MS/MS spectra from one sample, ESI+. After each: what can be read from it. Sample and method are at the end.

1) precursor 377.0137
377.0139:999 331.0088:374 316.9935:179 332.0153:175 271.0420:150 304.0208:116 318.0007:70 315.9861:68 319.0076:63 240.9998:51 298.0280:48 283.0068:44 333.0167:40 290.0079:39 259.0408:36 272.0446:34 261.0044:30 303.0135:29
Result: Formula candidates: C11H14NaO11S+ (92% of fragment height). Losses from the precursor: CH2O2 to 331.0088, C2H4O2 to 316.9935. It comes off at 7.1 min.

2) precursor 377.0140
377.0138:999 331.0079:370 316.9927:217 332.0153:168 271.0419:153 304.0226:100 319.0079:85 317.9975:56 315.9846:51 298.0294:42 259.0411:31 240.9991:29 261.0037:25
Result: Formula candidates: C11H14NaO11S+ (89% of fragment height). Losses from the precursor: CH2O2 to 331.0079, C2H4O2 to 316.9927. It comes off at 7.0 min.

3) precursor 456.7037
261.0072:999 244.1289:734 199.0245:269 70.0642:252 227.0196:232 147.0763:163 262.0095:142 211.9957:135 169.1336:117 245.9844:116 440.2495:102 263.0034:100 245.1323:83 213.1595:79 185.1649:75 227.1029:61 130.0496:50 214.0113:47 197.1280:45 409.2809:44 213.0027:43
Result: Small ions: 147.0763 C5H11N2O3+, 130.0496 C5H8NO3+. It comes off at 7.2 min.

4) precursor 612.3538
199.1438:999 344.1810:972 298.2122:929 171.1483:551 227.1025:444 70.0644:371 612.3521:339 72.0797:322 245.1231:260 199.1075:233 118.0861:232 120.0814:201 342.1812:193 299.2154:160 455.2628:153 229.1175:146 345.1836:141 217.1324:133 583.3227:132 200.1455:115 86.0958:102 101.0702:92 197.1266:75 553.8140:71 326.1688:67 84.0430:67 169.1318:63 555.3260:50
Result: Small ions: 171.1483 C9H19N2O+, 118.0861 C5H12NO2+, 101.0702 C4H9N2O+, 86.0958 C5H12N+, 70.0644 C4H8N+. Commonly read as 70.0644 (proline immonium), though other structures fit. It comes off at 7.1 min.

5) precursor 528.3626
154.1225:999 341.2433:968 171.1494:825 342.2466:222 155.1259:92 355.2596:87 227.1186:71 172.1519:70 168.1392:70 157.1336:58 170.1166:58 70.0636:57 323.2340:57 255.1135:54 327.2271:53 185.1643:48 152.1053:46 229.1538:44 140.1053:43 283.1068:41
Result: Small ions: 157.1336 C8H17N2O+, 154.1225 C9H16NO+. It comes off at 7.3 min.

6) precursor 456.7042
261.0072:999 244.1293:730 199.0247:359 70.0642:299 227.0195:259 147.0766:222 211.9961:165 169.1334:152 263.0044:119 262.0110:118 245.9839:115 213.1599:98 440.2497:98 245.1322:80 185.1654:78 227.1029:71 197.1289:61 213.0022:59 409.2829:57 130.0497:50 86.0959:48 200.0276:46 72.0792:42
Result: Small ions: 169.1334 C9H17N2O+, 130.0497 C5H8NO3+, 70.0642 C4H8N+. Commonly read as 70.0642 (proline immonium), though other structures fit. It comes off at 7.2 min.

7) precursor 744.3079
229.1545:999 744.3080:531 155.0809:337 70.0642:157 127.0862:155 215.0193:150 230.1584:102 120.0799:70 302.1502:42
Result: Small ions: 155.0809 C7H11N2O2+, 127.0862 C6H11N2O+, 120.0799 C8H10N+, 70.0642 C4H8N+. Commonly read as 70.0642 (proline immonium), though other structures fit. It comes off at 7.3 min.

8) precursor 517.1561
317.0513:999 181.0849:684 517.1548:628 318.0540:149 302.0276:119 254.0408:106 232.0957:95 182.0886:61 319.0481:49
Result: Likely formula C24H28N4O5S2 ([M+H]+, ion C24H29N4O5S2+). It comes off at 7.4 min.
Peaks: 517.1548: C24H29N4O5S2+ precursor; 319.0481: C13H11N4O4S+; 317.0513: C14H13N4OS2+; 254.0408: C10H12N3OS2+; 232.0957: C13H14NO3+; 181.0849: C10H13O3+

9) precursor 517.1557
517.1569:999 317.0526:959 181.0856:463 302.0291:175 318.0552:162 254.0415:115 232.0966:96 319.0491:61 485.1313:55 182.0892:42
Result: Likely formula C24H28N4O5S2 ([M+H]+, ion C24H29N4O5S2+). It comes off at 7.1 min.
Peaks: 517.1569: C24H29N4O5S2+ precursor; 319.0491: C13H11N4O4S+; 302.0291: C15H12NO2S2+; 254.0415: C10H12N3OS2+; 232.0966: C13H14NO3+; 181.0856: C10H13O3+

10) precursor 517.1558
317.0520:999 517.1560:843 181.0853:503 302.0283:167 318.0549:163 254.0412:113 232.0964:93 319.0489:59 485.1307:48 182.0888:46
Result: Likely formula C24H28N4O5S2 ([M+H]+, ion C24H29N4O5S2+). It comes off at 7.2 min.
Peaks: 517.1560: C24H29N4O5S2+ precursor; 485.1307: C23H25N4O4S2+ (CH4O lost); 319.0489: C13H11N4O4S+; 317.0520: C14H13N4OS2+; 302.0283: C15H12NO2S2+; 254.0412: C10H12N3OS2+; 232.0964: C13H14NO3+; 181.0853: C10H13O3+

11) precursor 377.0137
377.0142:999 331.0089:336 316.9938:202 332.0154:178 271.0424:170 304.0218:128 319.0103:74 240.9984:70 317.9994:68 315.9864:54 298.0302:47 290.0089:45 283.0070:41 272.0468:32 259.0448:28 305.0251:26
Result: Formula candidates: C11H14NaO11S+ (87% of fragment height). Losses from the precursor: CH2O2 to 331.0089. It comes off at 7.1 min.

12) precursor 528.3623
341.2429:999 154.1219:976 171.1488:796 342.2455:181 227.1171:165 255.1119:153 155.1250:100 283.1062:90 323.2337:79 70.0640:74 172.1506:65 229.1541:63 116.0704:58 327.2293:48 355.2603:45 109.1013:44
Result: Formula candidates: C27H50N3O7+ (70% of fragment height). Small ions: 171.1488 C9H19N2O+, 154.1219 C9H16NO+, 116.0704 C5H10NO2+. It comes off at 7.3 min.

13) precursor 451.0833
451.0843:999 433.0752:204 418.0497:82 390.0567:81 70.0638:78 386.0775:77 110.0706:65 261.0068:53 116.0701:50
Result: Small ions: 116.0701 C5H10NO2+, 110.0706 C5H8N3+. Commonly read as 110.0706 (histidine immonium), though other structures fit. It comes off at 7.2 min.

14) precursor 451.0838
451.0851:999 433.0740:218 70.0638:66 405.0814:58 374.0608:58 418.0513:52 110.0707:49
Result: Losses from the precursor: H2O to 433.0740. Small ions: 110.0707 C5H8N3+. Commonly read as 110.0707 (histidine immonium), though other structures fit. It comes off at 7.3 min.

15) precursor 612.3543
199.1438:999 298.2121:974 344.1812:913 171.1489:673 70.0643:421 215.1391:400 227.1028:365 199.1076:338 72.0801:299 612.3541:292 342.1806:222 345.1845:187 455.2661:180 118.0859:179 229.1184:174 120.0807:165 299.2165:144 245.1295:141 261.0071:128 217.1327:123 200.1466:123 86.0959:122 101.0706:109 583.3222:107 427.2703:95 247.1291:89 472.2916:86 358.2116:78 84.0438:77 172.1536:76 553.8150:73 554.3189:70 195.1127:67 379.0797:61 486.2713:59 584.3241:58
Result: Small ions: 171.1489 C9H19N2O+, 120.0807 C8H10N+, 118.0859 C5H12NO2+, 101.0706 C4H9N2O+, 86.0959 C5H12N+, 84.0438 C4H6NO+, 72.0801 C4H10N+, 70.0643 C4H8N+. Commonly read as 120.0807 (phenylalanine immonium), 70.0643 (proline immonium), though other structures fit. It comes off at 7.1 min.

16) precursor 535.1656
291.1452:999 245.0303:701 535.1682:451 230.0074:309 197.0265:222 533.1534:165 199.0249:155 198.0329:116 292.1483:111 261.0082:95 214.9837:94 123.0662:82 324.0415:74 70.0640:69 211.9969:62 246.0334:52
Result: Ion formula probably C24H31N4O6S2+. Another ion of the same compound would help confirm this. It comes off at 7.3 min.
Peaks: 535.1682: C24H31N4O6S2+ precursor; 324.0415: C16H10N3O3S+; 197.0265: C9H9O3S+; 123.0662: C5H7N4+; 70.0640: C4H8N+

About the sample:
Species: Burkholderia cenocepacia
Acquired on: impact II
Strain: J2315
Medium: M9 minimal medium
Method: positive mode, impact II
Extract: C18 SPE
Genotype: wild type
Title: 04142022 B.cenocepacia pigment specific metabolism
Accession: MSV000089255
